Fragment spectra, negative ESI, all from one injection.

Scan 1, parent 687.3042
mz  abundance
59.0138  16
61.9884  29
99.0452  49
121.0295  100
Fragments with one fitting formula: 99.0452 C5H7O2-, 59.0138 C2H3O2-. Tentative formulas, best first: C37H43N4O9- (84% of fragment height). Collision energy 27.5.

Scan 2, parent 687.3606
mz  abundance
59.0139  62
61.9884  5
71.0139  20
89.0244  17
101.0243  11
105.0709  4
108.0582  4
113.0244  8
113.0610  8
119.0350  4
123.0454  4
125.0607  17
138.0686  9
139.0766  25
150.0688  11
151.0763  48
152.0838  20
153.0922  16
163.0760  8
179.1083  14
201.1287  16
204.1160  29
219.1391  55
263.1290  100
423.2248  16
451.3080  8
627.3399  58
Tentative composition C34H55O14-. Estimated probability 0.65. Collision energy 27.5.
Peaks:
59.0139 = C2H3O2-
71.0139 = C3H3O2-
89.0244 = C3H5O3-
101.0243 = C4H5O3-
105.0709 = C8H9-
113.0244 = C5H5O3-
113.0610 = C6H9O2-
119.0350 = C4H7O4-
123.0454 = C7H7O2-
125.0607 = C7H9O2-
139.0766 = C8H11O2-
150.0688 = C9H10O2-•
151.0763 = C9H11O2-
152.0838 = C9H12O2-•
153.0922 = C9H13O2-
163.0760 = C10H11O2-
179.1083 = C11H15O2-
201.1287 = C14H17O-
204.1160 = C13H16O2-•
219.1391 = C14H19O2-
263.1290 = C15H19O4-
423.2248 = C19H35O10-
451.3080 = C26H43O6-
627.3399 = C32H51O12-

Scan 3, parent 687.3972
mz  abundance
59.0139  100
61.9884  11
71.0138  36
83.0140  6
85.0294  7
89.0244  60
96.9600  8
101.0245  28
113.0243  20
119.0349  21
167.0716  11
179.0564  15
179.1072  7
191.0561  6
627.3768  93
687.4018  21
Tentative composition C35H59O13-. Estimated probability 0.87. Collision energy 27.5.
Peaks:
59.0139 = C2H3O2-
71.0138 = C3H3O2-
83.0140 = C4H3O2-
85.0294 = C4H5O2-
89.0244 = C3H5O3-
101.0245 = C4H5O3-
113.0243 = C5H5O3-
119.0349 = C4H7O4-
167.0716 = C9H11O3-
179.0564 = C6H11O6-
179.1072 = C11H15O2-
191.0561 = C7H11O6-
627.3768 = C33H55O11-
687.4018 = C35H59O13- precursor

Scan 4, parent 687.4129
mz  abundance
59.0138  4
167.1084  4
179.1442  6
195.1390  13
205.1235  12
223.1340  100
Tentative formulas, best first: C39H59O10- (90% of fragment height); C40H55N4O6- (95% of fragment height). Collision energy 27.5.

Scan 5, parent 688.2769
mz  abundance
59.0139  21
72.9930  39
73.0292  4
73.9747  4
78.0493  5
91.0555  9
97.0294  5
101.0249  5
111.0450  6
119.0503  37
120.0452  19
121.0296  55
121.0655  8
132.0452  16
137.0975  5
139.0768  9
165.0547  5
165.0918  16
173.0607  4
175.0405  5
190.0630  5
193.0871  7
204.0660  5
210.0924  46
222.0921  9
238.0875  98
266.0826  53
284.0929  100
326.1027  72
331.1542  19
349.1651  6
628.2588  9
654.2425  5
Fragments with one fitting formula: 139.0768 C8H11O2-, 137.0975 C9H13O-, 132.0452 C8H6NO-, 120.0452 C7H6NO-, 111.0450 C6H7O2-, 101.0249 C4H5O3-, 91.0555 C7H7-, 72.9930 C2HO3-, 59.0139 C2H3O2-. Collision energy 27.5.

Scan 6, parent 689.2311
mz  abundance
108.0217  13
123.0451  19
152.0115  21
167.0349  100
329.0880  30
Tentative composition C30H41O18-. Class: Tannins. Estimated probability 0.89. Collision energy 27.5.
Peaks:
108.0217 = C6H4O2-•
123.0451 = C7H7O2-
152.0115 = C7H4O4-•
167.0349 = C8H7O4-
329.0880 = C14H17O9-
Structure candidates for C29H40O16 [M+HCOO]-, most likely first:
COc1cc(C(=O)OC2CC(C)(O)C3C(OC4OC(CO)C(O)C(O)C4O)OC=CC23)ccc1OC1OC(C)C(O)C(O)C1O: 0.11
none of these: 0.89

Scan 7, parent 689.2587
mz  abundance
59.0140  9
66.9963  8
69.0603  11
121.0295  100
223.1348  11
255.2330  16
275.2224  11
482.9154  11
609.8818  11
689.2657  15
Fragments with one fitting formula: 59.0140 C2H3O2-. Tentative formulas, best first: C38H41O12- (65% of fragment height). Collision energy 27.5.

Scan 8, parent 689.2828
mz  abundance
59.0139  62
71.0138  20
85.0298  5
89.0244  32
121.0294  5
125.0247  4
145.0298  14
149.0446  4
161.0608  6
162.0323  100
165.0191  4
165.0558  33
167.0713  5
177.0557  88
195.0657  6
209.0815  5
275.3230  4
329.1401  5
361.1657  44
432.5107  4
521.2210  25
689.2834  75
Fragments with one fitting formula: 121.0294 C7H5O2-, 89.0244 C3H5O3-, 71.0138 C3H3O2-, 59.0139 C2H3O2-. Commonly read as 89.0244 (lactate), though other structures fit. Tentative formulas, best first: C36H41N4O10- (95% of fragment height). Collision energy 27.5.

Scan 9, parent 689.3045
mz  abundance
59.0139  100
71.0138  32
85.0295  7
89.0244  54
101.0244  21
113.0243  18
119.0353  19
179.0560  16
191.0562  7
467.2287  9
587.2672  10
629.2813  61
Fragments with one fitting formula: 119.0353 C4H7O4-, 113.0243 C5H5O3-, 101.0244 C4H5O3-, 89.0244 C3H5O3-, 85.0295 C4H5O2-, 71.0138 C3H3O2-, 59.0139 C2H3O2-. Commonly read as 113.0243 (hexuronic acid or hexose fragment), 89.0244 (lactate), though other structures fit. Tentative formulas, best first: C32H49O16- (89% of fragment height). Collision energy 27.5.

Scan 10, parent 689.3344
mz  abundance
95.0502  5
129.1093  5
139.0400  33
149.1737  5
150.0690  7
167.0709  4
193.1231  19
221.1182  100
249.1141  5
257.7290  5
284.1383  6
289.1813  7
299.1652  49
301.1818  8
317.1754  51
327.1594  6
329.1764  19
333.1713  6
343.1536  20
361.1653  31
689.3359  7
Fragments with one fitting formula: 139.0400 C7H7O3-, 95.0502 C6H7O-. Tentative formulas, best first: C41H45N4O6- (89% of fragment height). Collision energy 27.5.

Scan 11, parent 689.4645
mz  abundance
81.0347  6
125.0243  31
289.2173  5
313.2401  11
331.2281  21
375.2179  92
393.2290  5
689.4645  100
Fragments with one fitting formula: 125.0243 C6H5O3-, 81.0347 C5H5O-. Tentative formulas, best first: C41H61N4O5- (100% of fragment height). Collision energy 27.5.

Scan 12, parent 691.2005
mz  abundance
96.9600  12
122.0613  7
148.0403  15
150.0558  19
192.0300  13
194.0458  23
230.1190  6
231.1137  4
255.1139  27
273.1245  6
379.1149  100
Fragments with one fitting formula: 150.0558 C8H8NO2-, 122.0613 C7H8NO-. Tentative formulas, best first: C32H39N2O11S2- (95% of fragment height). Collision energy 27.5.

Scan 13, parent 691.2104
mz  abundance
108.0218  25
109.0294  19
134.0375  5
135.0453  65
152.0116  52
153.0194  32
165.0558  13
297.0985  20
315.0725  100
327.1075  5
Tentative composition C29H39O19-. Estimated probability 0.51. Collision energy 27.5.
Peaks:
108.0218 = C6H4O2-•
109.0294 = C6H5O2-
135.0453 = C8H7O2-
152.0116 = C7H4O4-•
153.0194 = C7H5O4-
165.0558 = C9H9O3-
297.0985 = C14H17O7-
315.0725 = C13H15O9-

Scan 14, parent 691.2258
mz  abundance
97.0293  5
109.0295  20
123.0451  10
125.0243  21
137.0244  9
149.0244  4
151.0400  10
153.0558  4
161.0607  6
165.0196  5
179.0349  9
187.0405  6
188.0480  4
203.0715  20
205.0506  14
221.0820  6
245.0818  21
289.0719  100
Tentative formulas, best first: C33H39O16- (100% of fragment height). Top candidate: [M-H]- of C33H40O16. Under C33H39O16-: fragment formulas: 289.0719 C15H13O6-, 245.0818 C14H13O4-, 221.0820 C12H13O4-, 205.0506 C11H9O4-, 203.0715 C12H11O3-, 187.0405 C11H7O3-, 179.0349 C9H7O4-, 165.0196 C8H5O4-, 161.0607 C10H9O2-, 153.0558 C8H9O3-, 151.0400 C8H7O3-, 149.0244 C8H5O3-, 137.0244 C7H5O3-, 125.0243 C6H5O3-, 123.0451 C7H7O2-, 109.0295 C6H5O2-, 97.0293 C5H5O2-. Collision energy 27.5.

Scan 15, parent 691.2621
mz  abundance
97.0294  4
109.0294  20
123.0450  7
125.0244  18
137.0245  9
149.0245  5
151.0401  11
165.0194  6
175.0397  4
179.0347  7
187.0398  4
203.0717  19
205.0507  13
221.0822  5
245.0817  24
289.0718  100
Tentative formulas, best first: C34H43O15- (94% of fragment height); C35H39N4O11- (97% of fragment height). Top candidate: [M-H]- of C34H44O15. Under C34H43O15-: fragment formulas: 289.0718 C15H13O6-, 245.0817 C14H13O4-, 221.0822 C12H13O4-, 205.0507 C11H9O4-, 203.0717 C12H11O3-, 187.0398 C11H7O3-, 179.0347 C9H7O4-, 175.0397 C10H7O3-, 165.0194 C8H5O4-, 151.0401 C8H7O3-, 149.0245 C8H5O3-, 137.0245 C7H5O3-, 125.0244 C6H5O3-, 123.0450 C7H7O2-, 109.0294 C6H5O2-, 97.0294 C5H5O2-. Collision energy 27.5.

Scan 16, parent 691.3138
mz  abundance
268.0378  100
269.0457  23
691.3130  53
C39H47O11-; most likely C39H48O11 as [M-H]-. No structure assigned. Estimated probability 0.89. Collision energy 27.5.
Peaks:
268.0378 = C15H8O5-•
269.0457 = C15H9O5-
691.3130 = C39H47O11- precursor

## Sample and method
Study organism: Taxus wallichiana var. chinensis
Acquired on: Q Exactive
Data set: Reference metabolome of Taxus wallichiana var. chinensis, several tissues, redundant spectra removed
